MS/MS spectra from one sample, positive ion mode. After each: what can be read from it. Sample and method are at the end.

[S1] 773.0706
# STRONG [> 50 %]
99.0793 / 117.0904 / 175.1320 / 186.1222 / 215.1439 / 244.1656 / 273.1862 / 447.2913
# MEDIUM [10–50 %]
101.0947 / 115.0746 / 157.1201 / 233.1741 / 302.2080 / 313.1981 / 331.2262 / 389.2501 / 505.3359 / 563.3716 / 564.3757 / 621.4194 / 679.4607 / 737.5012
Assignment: Low-mass fragments fit 117.0904 C6H13O2+, 115.0746 C6H11O2+. Formula: undetermined. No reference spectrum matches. Eluted at 517 s.

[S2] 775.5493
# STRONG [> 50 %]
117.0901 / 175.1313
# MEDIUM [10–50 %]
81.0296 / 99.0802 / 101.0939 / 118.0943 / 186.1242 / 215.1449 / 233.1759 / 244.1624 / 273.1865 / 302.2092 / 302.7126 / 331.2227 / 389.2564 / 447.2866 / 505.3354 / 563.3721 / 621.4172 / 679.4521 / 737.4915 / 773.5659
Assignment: Low-mass fragments fit 117.0901 C6H13O2+, 99.0802 C6H11O+. Formula: undetermined. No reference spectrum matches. Eluted at 514 s.

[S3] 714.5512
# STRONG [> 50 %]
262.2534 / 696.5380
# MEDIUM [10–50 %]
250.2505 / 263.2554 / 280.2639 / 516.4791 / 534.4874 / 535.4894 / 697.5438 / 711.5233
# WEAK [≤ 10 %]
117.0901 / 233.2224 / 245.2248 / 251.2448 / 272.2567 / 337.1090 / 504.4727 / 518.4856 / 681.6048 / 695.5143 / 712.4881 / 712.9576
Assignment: Composition C40H76NO9+; not identified further. A better scan would help confirm this. Eluted at 511 s.

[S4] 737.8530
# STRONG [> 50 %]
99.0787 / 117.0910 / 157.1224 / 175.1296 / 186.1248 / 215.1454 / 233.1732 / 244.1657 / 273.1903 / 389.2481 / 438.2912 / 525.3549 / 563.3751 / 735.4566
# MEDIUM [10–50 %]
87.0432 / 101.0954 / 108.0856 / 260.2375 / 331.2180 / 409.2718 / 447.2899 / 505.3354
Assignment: Low-mass fragments fit 101.0954 C6H13O+, 87.0432 C4H7O2+. Formula: undetermined. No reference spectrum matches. Eluted at 521 s.

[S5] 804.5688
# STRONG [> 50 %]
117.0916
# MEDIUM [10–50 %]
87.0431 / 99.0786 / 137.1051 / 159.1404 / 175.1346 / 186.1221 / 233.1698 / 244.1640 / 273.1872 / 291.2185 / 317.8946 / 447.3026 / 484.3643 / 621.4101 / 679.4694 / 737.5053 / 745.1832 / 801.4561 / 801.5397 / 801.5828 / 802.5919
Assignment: Low-mass fragments fit 137.1051 C8H13N2+, 87.0431 C4H7O2+. Formula: undetermined. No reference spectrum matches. Eluted at 522 s.

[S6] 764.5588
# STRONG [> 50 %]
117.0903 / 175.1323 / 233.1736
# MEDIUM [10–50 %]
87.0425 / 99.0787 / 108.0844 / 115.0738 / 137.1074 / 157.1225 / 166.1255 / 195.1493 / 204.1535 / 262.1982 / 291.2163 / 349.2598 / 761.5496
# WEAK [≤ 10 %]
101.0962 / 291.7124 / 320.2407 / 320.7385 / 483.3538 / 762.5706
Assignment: Tentatively the lipid PC 36:4 (C44H80NO8P, [M+H-H2O]+). A better scan would help confirm this. Confidence 0.68. Eluted at 515 s.

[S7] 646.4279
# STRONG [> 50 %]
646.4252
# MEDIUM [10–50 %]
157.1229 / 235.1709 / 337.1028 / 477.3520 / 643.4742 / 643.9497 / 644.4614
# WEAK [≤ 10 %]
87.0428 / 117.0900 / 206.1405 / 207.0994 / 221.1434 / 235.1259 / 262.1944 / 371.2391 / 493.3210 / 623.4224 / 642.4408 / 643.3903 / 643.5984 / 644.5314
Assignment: Low-mass fragments fit 117.0900 C6H13O2+, 87.0428 C4H7O2+. Formula: undetermined. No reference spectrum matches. Eluted at 519 s.

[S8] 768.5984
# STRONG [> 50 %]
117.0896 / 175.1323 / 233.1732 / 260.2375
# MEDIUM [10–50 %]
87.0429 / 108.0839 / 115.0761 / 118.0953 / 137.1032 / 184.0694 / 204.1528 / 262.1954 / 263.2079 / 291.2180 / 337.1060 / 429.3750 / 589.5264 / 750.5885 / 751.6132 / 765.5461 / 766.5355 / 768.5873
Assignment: Ion formula probably C44H82NO9+. A better scan would help confirm this. Eluted at 514 s.

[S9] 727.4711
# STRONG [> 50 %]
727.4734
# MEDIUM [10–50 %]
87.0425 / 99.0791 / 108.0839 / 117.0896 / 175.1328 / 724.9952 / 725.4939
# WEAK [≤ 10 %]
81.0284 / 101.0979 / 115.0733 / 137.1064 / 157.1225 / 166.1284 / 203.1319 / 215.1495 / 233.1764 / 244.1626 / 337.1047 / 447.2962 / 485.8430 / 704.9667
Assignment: Low-mass fragments fit 137.1064 C8H13N2+, 87.0425 C4H7O2+. Formula: undetermined. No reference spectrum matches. Eluted at 516 s.

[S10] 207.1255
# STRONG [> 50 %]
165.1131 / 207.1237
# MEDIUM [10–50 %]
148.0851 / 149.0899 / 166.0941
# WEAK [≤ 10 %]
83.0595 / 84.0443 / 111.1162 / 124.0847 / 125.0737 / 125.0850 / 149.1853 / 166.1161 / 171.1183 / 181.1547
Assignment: Precursor loses C2H2O to 165.1131. Formula: undetermined. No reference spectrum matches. Eluted at 519 s.

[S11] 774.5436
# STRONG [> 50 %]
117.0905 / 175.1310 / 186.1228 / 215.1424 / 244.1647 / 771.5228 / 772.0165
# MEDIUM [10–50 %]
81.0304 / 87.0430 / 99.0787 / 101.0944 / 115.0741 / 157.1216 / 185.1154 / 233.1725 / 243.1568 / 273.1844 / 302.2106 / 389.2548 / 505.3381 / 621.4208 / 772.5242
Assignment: Low-mass fragments fit 157.1216 C9H17O2+, 117.0905 C6H13O2+, 87.0430 C4H7O2+. Formula: undetermined. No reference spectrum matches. Eluted at 520 s.

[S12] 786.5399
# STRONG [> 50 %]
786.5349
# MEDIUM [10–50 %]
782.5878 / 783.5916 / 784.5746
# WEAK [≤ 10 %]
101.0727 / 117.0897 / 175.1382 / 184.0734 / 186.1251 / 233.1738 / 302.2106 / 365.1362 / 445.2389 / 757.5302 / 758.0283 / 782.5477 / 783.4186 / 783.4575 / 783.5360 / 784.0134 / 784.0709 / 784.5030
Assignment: Ion formula probably C46H77NO7P+. A better scan would help confirm this. Eluted at 510 s.

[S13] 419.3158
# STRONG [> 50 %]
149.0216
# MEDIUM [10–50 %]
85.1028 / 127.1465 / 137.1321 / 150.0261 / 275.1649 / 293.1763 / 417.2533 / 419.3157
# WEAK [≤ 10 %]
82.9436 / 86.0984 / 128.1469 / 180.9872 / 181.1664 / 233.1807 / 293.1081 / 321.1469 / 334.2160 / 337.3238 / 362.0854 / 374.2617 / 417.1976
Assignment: Likely formula C26H42O4 ([M+H]+, ion C26H43O4+). Class: Benzene and substituted derivatives. A better scan would help confirm this. Confidence 0.81. Eluted at 520 s.
Candidates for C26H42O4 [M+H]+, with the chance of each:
- Diisononyl phthalate, CC(C)CCCCCCOC(=O)c1ccccc1C(=O)OCCCCCCC(C)C: 0.23
- bis(4,5-dimethylheptyl) benzene-1,2-dicarboxylate, CCC(C)C(C)CCCOC(=O)c1ccccc1C(=O)OCCCC(C)C(C)CC: 0.04
- CCCC(C)(C)CCCOC(=O)c1ccccc1C(=O)OCCCC(C)CC(C)C: 0.03
- Bis(3,5,5-trimethylhexyl) phthalate, CC(CCOC(=O)c1ccccc1C(=O)OCCC(C)CC(C)(C)C)CC(C)(C)C: 0.03
- other: 0.67

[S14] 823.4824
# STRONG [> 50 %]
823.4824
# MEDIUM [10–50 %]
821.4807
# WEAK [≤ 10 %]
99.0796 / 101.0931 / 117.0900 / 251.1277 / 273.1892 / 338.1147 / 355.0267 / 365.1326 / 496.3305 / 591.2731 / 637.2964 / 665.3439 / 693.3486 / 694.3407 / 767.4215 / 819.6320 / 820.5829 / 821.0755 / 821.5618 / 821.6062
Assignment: Low-mass fragments fit 117.0900 C6H13O2+, 99.0796 C6H11O+. Formula: undetermined. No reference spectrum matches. Eluted at 524 s.

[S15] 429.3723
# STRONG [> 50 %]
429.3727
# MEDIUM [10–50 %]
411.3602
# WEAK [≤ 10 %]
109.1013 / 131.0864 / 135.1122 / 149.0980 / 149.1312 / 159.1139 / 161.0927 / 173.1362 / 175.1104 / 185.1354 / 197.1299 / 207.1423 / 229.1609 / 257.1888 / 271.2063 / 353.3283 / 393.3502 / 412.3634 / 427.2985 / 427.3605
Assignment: Low-mass fragments fit 149.1312 C11H17+. Formula: undetermined. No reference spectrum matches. Eluted at 509 s.

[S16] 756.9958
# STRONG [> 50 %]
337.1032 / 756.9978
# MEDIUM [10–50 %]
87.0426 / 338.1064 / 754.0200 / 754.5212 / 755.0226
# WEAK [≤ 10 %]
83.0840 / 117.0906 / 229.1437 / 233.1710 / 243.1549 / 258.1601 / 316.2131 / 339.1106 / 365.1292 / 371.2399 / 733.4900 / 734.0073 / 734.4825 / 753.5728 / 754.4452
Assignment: Low-mass fragments fit 117.0906 C6H13O2+, 87.0426 C4H7O2+, 83.0840 C6H11+. Formula: undetermined. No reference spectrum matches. Eluted at 524 s.

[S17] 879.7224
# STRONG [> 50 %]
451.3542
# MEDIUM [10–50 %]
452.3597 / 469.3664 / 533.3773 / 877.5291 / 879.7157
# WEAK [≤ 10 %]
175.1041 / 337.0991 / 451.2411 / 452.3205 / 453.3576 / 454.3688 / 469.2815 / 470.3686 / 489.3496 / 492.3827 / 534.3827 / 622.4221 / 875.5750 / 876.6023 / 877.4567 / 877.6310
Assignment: Ion formula probably C58H96NaO4+. Class: Steroids and steroid derivatives. Confidence 0.88. Eluted at 512 s.

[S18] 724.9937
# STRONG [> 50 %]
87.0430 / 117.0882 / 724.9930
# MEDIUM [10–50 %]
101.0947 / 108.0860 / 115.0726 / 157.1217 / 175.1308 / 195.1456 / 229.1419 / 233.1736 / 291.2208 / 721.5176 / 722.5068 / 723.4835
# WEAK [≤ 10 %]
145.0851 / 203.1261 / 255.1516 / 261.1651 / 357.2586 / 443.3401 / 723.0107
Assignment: Low-mass fragments fit 157.1217 C9H17O2+, 145.0851 C7H13O3+, 87.0430 C4H7O2+. Formula: undetermined. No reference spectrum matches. Eluted at 516 s.

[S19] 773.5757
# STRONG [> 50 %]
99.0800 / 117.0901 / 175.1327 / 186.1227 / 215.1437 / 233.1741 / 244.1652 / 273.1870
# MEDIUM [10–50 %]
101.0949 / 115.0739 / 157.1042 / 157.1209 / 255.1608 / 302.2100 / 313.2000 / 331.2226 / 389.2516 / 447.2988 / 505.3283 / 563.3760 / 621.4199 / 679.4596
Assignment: Low-mass fragments fit 157.1209 C9H17O2+, 117.0901 C6H13O2+, 99.0800 C6H11O+. Formula: undetermined. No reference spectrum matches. Eluted at 515 s.

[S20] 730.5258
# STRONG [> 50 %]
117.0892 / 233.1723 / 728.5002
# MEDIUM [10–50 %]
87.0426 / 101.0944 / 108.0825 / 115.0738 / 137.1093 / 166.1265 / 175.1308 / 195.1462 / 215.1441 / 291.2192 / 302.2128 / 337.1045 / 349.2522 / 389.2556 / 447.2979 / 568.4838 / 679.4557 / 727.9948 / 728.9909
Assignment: Low-mass fragments fit 87.0426 C4H7O2+. Formula: undetermined. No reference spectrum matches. Eluted at 510 s.

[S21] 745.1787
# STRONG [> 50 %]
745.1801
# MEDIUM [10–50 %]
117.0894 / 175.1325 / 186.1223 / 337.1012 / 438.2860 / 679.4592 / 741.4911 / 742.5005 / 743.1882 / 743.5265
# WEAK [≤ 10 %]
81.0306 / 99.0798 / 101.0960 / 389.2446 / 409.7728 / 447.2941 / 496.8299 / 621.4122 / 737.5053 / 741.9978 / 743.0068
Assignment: Low-mass fragments fit 101.0960 C6H13O+, 99.0798 C6H11O+. Formula: undetermined. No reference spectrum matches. Eluted at 517 s.

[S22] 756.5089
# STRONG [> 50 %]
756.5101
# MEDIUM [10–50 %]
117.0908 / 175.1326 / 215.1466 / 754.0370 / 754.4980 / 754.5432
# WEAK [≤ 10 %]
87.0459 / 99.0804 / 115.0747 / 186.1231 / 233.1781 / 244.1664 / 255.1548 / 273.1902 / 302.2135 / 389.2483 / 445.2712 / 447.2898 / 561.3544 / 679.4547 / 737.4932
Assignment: Low-mass fragments fit 117.0908 C6H13O2+, 115.0747 C6H11O2+, 99.0804 C6H11O+. Formula: undetermined. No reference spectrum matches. Eluted at 509 s.

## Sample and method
Sample origin: Homo sapiens
Instrument: maXis
Material: feces
Data set: Danone fermentation study
Keywords: fecal, fermentation, fermented foods
Repository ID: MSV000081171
